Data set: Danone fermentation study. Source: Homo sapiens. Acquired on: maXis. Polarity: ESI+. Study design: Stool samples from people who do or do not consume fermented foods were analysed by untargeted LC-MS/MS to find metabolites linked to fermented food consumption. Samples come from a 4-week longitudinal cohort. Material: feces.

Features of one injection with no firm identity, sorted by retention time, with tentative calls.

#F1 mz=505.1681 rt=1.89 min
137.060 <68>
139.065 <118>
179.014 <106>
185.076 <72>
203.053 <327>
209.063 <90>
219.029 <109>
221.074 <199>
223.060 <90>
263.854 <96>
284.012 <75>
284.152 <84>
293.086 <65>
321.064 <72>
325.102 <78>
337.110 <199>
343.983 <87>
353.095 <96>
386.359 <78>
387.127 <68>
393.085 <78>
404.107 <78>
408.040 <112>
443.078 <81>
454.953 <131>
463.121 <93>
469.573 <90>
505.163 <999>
Neutral losses: C3H6 to 463.121, C6H12O6 to 325.102. Small ions: 137.060 C8H9O2+.

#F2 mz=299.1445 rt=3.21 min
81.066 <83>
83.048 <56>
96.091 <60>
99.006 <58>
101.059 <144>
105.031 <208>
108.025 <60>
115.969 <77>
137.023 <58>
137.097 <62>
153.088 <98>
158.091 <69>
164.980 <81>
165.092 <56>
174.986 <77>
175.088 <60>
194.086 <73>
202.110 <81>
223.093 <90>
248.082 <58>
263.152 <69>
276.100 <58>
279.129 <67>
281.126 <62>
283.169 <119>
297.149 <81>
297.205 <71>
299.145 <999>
Small ions: 137.097 C9H13O+.

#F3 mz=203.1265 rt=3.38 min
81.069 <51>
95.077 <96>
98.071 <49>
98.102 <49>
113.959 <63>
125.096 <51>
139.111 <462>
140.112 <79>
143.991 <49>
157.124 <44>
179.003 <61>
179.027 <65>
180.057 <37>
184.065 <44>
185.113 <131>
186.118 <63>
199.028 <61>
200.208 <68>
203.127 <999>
Ion formula C10H19O4+; adduct and structure open. A better scan would help confirm this.
